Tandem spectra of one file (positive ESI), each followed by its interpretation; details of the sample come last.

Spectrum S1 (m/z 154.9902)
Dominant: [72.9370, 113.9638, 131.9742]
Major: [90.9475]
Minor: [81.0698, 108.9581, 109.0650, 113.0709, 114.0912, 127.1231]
Likely inorganic or metal-containing ion. Retention 4.3 min.

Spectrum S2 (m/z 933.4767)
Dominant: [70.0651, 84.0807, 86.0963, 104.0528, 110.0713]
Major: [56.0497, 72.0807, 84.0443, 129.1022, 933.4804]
Small ions: 129.1022 C6H13N2O+, 110.0713 C5H8N3+, 86.0963 C5H12N+, 84.0807 C5H10N+, 84.0443 C4H6NO+, 72.0807 C4H10N+, 70.0651 C4H8N+, 56.0497 C3H6N+. Retention 4.3 min.

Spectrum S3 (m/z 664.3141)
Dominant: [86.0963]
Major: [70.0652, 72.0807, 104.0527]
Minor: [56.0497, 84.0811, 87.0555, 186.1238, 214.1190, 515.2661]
Likely formula C27H49N7O8S2 ([M+H]+, ion C27H50N7O8S2+). Likely class: Carboxylic acids and derivatives. Retention 4.3 min.
Chance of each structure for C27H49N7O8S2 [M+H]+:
CCC(C)C(NC(=O)CNC(=O)C(N)CCSC)C(=O)NC(CC(N)=O)C(=O)NC(C(=O)NC(CCSC)C(=O)O)C(C)C (in silico) (0.12)
other (0.88)
Annotated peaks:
56.0497 C3H6N+
70.0652 C4H8N+
72.0807 C4H10N+
84.0811 C5H10N+
86.0963 C5H12N+
87.0555 C3H7N2O+
104.0527 C4H10NS+
186.1238 C8H16N3O2+
214.1190 C9H16N3O3+

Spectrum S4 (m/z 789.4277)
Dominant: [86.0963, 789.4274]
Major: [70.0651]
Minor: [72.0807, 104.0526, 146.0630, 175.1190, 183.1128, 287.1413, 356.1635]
Tentative composition C33H61N10O10S+. Retention 4.3 min.
Annotated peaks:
70.0651 C4H8N+
72.0807 C4H10N+
86.0963 C5H12N+
104.0526 C4H10NS+
146.0630 C6H12NOS+
175.1190 C6H15N4O2+
789.4274 C33H61N10O10S+ (precursor)

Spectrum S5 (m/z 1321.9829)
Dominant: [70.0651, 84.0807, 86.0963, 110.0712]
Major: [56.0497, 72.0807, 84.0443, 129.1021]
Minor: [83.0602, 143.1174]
Small ions: 129.1021 C6H13N2O+, 110.0712 C5H8N3+, 86.0963 C5H12N+, 84.0807 C5H10N+, 84.0443 C4H6NO+, 83.0602 C4H7N2+, 72.0807 C4H10N+, 70.0651 C4H8N+, 56.0497 C3H6N+. Retention 4.3 min.

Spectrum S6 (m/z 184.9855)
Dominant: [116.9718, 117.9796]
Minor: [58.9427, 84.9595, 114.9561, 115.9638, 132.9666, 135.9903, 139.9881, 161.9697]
Likely inorganic or metal-containing ion. Retention 4.3 min.

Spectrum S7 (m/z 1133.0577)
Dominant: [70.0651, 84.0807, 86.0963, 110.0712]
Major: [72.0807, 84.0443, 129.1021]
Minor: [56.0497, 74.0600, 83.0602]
Small ions: 129.1021 C6H13N2O+, 110.0712 C5H8N3+, 86.0963 C5H12N+, 84.0807 C5H10N+, 84.0443 C4H6NO+, 83.0602 C4H7N2+, 74.0600 C3H8NO+, 72.0807 C4H10N+, 70.0651 C4H8N+, 56.0497 C3H6N+. Retention 4.4 min.

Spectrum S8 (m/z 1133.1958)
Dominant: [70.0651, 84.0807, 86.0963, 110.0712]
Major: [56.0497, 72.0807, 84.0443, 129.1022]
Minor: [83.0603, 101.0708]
Small ions: 129.1022 C6H13N2O+, 110.0712 C5H8N3+, 101.0708 C4H9N2O+, 86.0963 C5H12N+, 84.0807 C5H10N+, 84.0443 C4H6NO+, 83.0603 C4H7N2+, 72.0807 C4H10N+, 70.0651 C4H8N+, 56.0497 C3H6N+. Retention 4.4 min.

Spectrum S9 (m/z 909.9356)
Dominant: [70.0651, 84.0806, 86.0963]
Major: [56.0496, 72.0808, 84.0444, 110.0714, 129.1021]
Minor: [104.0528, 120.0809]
Small ions: 129.1021 C6H13N2O+, 120.0809 C8H10N+, 110.0714 C5H8N3+, 86.0963 C5H12N+, 84.0806 C5H10N+, 84.0444 C4H6NO+, 72.0808 C4H10N+, 70.0651 C4H8N+, 56.0496 C3H6N+. Retention 4.4 min.

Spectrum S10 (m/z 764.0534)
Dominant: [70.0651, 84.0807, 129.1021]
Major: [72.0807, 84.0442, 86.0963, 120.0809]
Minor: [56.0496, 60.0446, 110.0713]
Small ions: 129.1021 C6H13N2O+, 120.0809 C8H10N+, 110.0713 C5H8N3+, 86.0963 C5H12N+, 84.0807 C5H10N+, 84.0442 C4H6NO+, 72.0807 C4H10N+, 70.0651 C4H8N+, 60.0446 C2H6NO+, 56.0496 C3H6N+. Retention 4.4 min.

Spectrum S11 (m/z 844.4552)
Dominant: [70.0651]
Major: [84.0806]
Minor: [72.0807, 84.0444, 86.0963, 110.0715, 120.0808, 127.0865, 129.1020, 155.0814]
Small ions: 155.0814 C7H11N2O2+, 129.1020 C6H13N2O+, 127.0865 C6H11N2O+, 120.0808 C8H10N+, 110.0715 C5H8N3+, 86.0963 C5H12N+, 84.0806 C5H10N+, 84.0444 C4H6NO+, 72.0807 C4H10N+, 70.0651 C4H8N+. Retention 4.4 min.

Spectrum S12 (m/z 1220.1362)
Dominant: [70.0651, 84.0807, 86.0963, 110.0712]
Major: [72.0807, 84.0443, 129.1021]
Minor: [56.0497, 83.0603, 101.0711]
Small ions: 129.1021 C6H13N2O+, 110.0712 C5H8N3+, 101.0711 C4H9N2O+, 86.0963 C5H12N+, 84.0807 C5H10N+, 84.0443 C4H6NO+, 83.0603 C4H7N2+, 72.0807 C4H10N+, 70.0651 C4H8N+, 56.0497 C3H6N+. Retention 4.4 min.

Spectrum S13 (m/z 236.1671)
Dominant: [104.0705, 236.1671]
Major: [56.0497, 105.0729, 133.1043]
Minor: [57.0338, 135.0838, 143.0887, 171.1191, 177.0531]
Ranked ion formulas (unconfirmed): C11H26NO2S+ (score 0.65, explains 69%). If right, neutral C11H25NO2S, [M+H]+. Assuming C11H26NO2S+: peaks explained: 171.1191 C10H19S+, 143.0887 C8H15S+, 135.0838 C6H15OS+, 133.1043 C7H17S+, 104.0705 C4H10NO2+, 57.0338 C3H5O+, 56.0497 C3H6N+. Retention 4.4 min.

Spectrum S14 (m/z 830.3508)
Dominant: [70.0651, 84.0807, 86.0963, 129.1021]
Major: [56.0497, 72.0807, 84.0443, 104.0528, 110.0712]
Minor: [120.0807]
Small ions: 129.1021 C6H13N2O+, 120.0807 C8H10N+, 110.0712 C5H8N3+, 86.0963 C5H12N+, 84.0807 C5H10N+, 84.0443 C4H6NO+, 72.0807 C4H10N+, 70.0651 C4H8N+, 56.0497 C3H6N+. Retention 4.4 min.

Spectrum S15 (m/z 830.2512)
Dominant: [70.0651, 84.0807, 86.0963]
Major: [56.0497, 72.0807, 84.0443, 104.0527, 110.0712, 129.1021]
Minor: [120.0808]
Tentative composition C32H48NO24+. A better scan would help confirm this. Retention 4.4 min.

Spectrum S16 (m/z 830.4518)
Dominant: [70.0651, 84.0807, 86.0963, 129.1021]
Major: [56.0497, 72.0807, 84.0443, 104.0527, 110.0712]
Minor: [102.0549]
Small ions: 129.1021 C6H13N2O+, 110.0712 C5H8N3+, 102.0549 C4H8NO2+, 86.0963 C5H12N+, 84.0807 C5H10N+, 84.0443 C4H6NO+, 72.0807 C4H10N+, 70.0651 C4H8N+, 56.0497 C3H6N+. Retention 4.4 min.

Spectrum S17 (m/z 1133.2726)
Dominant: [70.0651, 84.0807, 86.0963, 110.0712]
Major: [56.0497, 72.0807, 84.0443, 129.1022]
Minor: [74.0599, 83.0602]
Small ions: 129.1022 C6H13N2O+, 110.0712 C5H8N3+, 86.0963 C5H12N+, 84.0807 C5H10N+, 84.0443 C4H6NO+, 83.0602 C4H7N2+, 74.0599 C3H8NO+, 72.0807 C4H10N+, 70.0651 C4H8N+, 56.0497 C3H6N+. Retention 4.5 min.

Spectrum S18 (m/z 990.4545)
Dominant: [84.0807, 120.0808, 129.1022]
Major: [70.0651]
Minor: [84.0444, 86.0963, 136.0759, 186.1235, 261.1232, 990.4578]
Small ions: 136.0759 C8H10NO+, 129.1022 C6H13N2O+, 120.0808 C8H10N+, 86.0963 C5H12N+, 84.0807 C5H10N+, 84.0444 C4H6NO+, 70.0651 C4H8N+. Retention 4.5 min.

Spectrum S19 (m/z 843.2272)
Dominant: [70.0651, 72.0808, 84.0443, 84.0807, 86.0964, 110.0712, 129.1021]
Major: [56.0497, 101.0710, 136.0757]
Small ions: 136.0757 C8H10NO+, 129.1021 C6H13N2O+, 110.0712 C5H8N3+, 101.0710 C4H9N2O+, 86.0964 C5H12N+, 84.0807 C5H10N+, 84.0443 C4H6NO+, 72.0808 C4H10N+, 70.0651 C4H8N+, 56.0497 C3H6N+. Retention 4.5 min.

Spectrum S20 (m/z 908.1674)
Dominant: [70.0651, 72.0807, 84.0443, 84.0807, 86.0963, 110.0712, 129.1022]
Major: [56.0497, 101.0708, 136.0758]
Small ions: 136.0758 C8H10NO+, 129.1022 C6H13N2O+, 110.0712 C5H8N3+, 101.0708 C4H9N2O+, 86.0963 C5H12N+, 84.0807 C5H10N+, 84.0443 C4H6NO+, 72.0807 C4H10N+, 70.0651 C4H8N+, 56.0497 C3H6N+. Retention 4.5 min.

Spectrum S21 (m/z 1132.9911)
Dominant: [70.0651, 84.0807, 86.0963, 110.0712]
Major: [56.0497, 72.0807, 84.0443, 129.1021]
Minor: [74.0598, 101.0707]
Small ions: 129.1021 C6H13N2O+, 110.0712 C5H8N3+, 101.0707 C4H9N2O+, 86.0963 C5H12N+, 84.0807 C5H10N+, 84.0443 C4H6NO+, 74.0598 C3H8NO+, 72.0807 C4H10N+, 70.0651 C4H8N+, 56.0497 C3H6N+. Retention 4.5 min.

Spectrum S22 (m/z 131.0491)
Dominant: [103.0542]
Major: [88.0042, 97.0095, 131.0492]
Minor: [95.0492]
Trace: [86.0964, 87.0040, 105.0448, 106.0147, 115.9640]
[M+H-H2O]+ of C9H8O2; best candidate, uncertain: Cinnamic acid, O=C(O)C=Cc1ccccc1. Retention 4.5 min.
Chance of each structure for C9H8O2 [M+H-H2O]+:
Cinnamic acid, O=C(O)C=Cc1ccccc1 (0.68)
other (0.32)
Annotated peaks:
103.0542 C8H7+ (CO lost)
131.0492 C9H7O+ (precursor)

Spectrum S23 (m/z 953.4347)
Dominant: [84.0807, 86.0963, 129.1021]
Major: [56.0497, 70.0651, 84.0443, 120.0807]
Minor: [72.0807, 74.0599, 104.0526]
Small ions: 129.1021 C6H13N2O+, 120.0807 C8H10N+, 86.0963 C5H12N+, 84.0807 C5H10N+, 84.0443 C4H6NO+, 74.0599 C3H8NO+, 72.0807 C4H10N+, 70.0651 C4H8N+, 56.0497 C3H6N+. Retention 4.5 min.

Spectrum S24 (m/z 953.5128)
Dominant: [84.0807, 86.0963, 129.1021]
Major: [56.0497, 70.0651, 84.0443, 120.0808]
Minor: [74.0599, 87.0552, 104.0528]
Small ions: 129.1021 C6H13N2O+, 120.0808 C8H10N+, 87.0552 C3H7N2O+, 86.0963 C5H12N+, 84.0807 C5H10N+, 84.0443 C4H6NO+, 74.0599 C3H8NO+, 70.0651 C4H8N+, 56.0497 C3H6N+. Retention 4.5 min.

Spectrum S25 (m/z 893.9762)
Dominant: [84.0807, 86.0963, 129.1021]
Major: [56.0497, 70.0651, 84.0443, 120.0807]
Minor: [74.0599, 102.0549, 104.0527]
Small ions: 129.1021 C6H13N2O+, 120.0807 C8H10N+, 102.0549 C4H8NO2+, 86.0963 C5H12N+, 84.0807 C5H10N+, 84.0443 C4H6NO+, 74.0599 C3H8NO+, 70.0651 C4H8N+, 56.0497 C3H6N+. Retention 4.6 min.

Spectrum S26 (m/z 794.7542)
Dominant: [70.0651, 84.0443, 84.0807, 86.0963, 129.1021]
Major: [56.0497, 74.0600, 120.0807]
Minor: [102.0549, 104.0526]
Small ions: 129.1021 C6H13N2O+, 120.0807 C8H10N+, 102.0549 C4H8NO2+, 86.0963 C5H12N+, 84.0807 C5H10N+, 84.0443 C4H6NO+, 74.0600 C3H8NO+, 70.0651 C4H8N+, 56.0497 C3H6N+. Retention 4.6 min.

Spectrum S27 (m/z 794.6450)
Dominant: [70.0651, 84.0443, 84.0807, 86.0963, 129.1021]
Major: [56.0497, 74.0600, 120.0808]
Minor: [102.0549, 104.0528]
Small ions: 129.1021 C6H13N2O+, 120.0808 C8H10N+, 102.0549 C4H8NO2+, 86.0963 C5H12N+, 84.0807 C5H10N+, 84.0443 C4H6NO+, 74.0600 C3H8NO+, 70.0651 C4H8N+, 56.0497 C3H6N+. Retention 4.6 min.

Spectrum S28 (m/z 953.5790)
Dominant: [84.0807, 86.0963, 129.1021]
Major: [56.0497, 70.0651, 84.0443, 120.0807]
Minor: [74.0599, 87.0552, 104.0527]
Small ions: 129.1021 C6H13N2O+, 120.0807 C8H10N+, 87.0552 C3H7N2O+, 86.0963 C5H12N+, 84.0807 C5H10N+, 84.0443 C4H6NO+, 74.0599 C3H8NO+, 70.0651 C4H8N+, 56.0497 C3H6N+. Retention 4.6 min.

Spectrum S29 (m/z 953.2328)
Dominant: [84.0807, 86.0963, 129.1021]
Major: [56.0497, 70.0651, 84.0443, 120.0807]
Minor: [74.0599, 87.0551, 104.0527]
Small ions: 129.1021 C6H13N2O+, 120.0807 C8H10N+, 87.0551 C3H7N2O+, 86.0963 C5H12N+, 84.0807 C5H10N+, 84.0443 C4H6NO+, 74.0599 C3H8NO+, 70.0651 C4H8N+, 56.0497 C3H6N+. Retention 4.6 min.

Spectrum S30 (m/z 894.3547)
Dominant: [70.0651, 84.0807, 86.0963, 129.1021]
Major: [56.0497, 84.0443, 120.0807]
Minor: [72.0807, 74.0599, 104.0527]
Small ions: 129.1021 C6H13N2O+, 120.0807 C8H10N+, 86.0963 C5H12N+, 84.0807 C5H10N+, 84.0443 C4H6NO+, 74.0599 C3H8NO+, 72.0807 C4H10N+, 70.0651 C4H8N+, 56.0497 C3H6N+. Retention 4.6 min.

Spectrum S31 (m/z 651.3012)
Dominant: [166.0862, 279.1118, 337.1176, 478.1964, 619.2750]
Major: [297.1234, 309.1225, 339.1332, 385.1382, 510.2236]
Likely formula C34H42N4O9 ([M+H]+, ion C34H43N4O9+). Likely class: Tetrapyrroles and derivatives. Retention 4.6 min.
Chance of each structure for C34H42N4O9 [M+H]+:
COC(=O)C1C(=O)c2c([nH]c(CC3NC(=O)C(C)=C3CCO)c2C)C1c1[nH]c(CC2NC(=O)C(CCO)=C2C)c(C)c1CCC(=O)O (in silico) (0.06)
COC(=O)C1C(=O)c2c([nH]c(Cc3[nH]c(C=O)c(C)c3CCO)c2C)C1c1[nH]c(CC2NC(=O)C(CO)C2C)c(C)c1CCC(=O)O (in silico) (0.04)
other (0.90)
Annotated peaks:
166.0862 C9H12NO2+
279.1118 C17H15N2O2+
297.1234 C17H17N2O3+
309.1225 C18H17N2O3+
337.1176 C19H17N2O4+
339.1332 C19H19N2O4+
385.1382 C20H21N2O6+
478.1964 C26H28N3O6+
510.2236 C27H32N3O7+
619.2750 C33H39N4O8+ (CH4O lost)

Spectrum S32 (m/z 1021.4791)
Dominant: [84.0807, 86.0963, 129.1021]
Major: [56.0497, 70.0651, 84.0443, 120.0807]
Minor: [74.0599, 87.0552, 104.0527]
Small ions: 129.1021 C6H13N2O+, 120.0807 C8H10N+, 87.0552 C3H7N2O+, 86.0963 C5H12N+, 84.0807 C5H10N+, 84.0443 C4H6NO+, 74.0599 C3H8NO+, 70.0651 C4H8N+, 56.0497 C3H6N+. Retention 4.6 min.

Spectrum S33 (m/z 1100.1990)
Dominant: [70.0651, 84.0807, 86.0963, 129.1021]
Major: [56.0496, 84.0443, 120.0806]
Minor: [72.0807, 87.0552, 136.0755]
Small ions: 136.0755 C8H10NO+, 129.1021 C6H13N2O+, 120.0806 C8H10N+, 87.0552 C3H7N2O+, 86.0963 C5H12N+, 84.0807 C5H10N+, 84.0443 C4H6NO+, 72.0807 C4H10N+, 70.0651 C4H8N+, 56.0496 C3H6N+. Retention 4.6 min.

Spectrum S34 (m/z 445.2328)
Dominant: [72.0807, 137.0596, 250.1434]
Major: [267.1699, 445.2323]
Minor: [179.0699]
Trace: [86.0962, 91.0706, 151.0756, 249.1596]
[M+H]+ of C24H32N2O6; best candidate, uncertain: JBIR-94, COc1cc(CCC(=O)NCCCCNC(=O)CCc2ccc(O)c(OC)c2)ccc1O. Likely class: Phenols. Retention 4.6 min.
Chance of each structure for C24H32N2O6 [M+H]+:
JBIR-94, COc1cc(CCC(=O)NCCCCNC(=O)CCc2ccc(O)c(OC)c2)ccc1O (0.69)
other (0.31)
Annotated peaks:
72.0807 C4H10N+
137.0596 C8H9O2+
179.0699 C10H11O3+
249.1596 C14H21N2O2+
250.1434 C14H20NO3+
267.1699 C14H23N2O3+
445.2323 C24H33N2O6+ (precursor)

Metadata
Species: Mus musculus
Instrument: Q Exactive
Preparation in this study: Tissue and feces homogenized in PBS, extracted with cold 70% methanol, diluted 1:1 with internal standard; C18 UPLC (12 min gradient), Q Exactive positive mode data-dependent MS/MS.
Material: ileum
Extract: 70% methanol
Project: BAAT knockout mouse metabolome
Tags: Mouse, bile acid, BAAT
Repository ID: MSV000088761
